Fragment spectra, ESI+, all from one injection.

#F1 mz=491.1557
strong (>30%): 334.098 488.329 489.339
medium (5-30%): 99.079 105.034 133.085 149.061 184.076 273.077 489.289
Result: Unknown. Eluted at 5.6 min.

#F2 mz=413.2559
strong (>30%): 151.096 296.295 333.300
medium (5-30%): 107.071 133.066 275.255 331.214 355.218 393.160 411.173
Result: The ion is C19H41O7S+. A better scan would help confirm this. Eluted at 5.9 min.

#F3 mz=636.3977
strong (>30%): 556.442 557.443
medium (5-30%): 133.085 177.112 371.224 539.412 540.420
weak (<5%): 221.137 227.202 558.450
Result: Ion formula probably C28H62NO12S+. Eluted at 5.9 min.

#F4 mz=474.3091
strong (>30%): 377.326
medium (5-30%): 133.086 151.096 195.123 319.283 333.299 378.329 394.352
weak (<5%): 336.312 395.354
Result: Tentatively CCCCCCCCCCCCCOCCOCCOCCOCCOS(=O)(=O)O or a related isomer (C21H44O8S, [M+NH4]+). (p = 0.52). Eluted at 6.0 min.
Fragment ions: 133.086 C6H13O3+; 151.096 C6H15O4+; 195.123 C8H19O5+; 319.283 C18H39O4+; 333.299 C19H41O4+; 377.326 C21H45O5+ (loss of H3NO3S)
Possible structures for C21H44O8S [M+NH4]+ (probability): CCCCCCCCCCCCCOCCOCCOCCOCCOS(=O)(=O)O 0.52; not listed 0.48

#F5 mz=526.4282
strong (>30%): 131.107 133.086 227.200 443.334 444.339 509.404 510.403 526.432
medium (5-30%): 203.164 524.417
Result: Ion formula probably C27H60NO8+. A better scan would help confirm this. (p = 0.56). Eluted at 6.7 min.
Fragment ions: 131.107 C7H15O2+; 203.164 C11H23O3+; 227.200 C14H27O2+; 509.404 C27H57O8+ (loss of NH3); 510.403 C26H56NO8+ (loss of CH4); 526.432 C27H60NO8+ precursor

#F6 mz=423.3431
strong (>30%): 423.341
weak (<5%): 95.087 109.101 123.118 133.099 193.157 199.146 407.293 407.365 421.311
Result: Ion formula probably C24H48NaO4+. Another ion of the same compound would help confirm this. Eluted at 8.4 min.

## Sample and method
Species named by the depositors: Homo sapiens
Acquired on: maXis
Preparation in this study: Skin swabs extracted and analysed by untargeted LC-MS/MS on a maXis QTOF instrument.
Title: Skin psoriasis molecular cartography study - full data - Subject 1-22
Tags: Skin, Psoriasis
MassIVE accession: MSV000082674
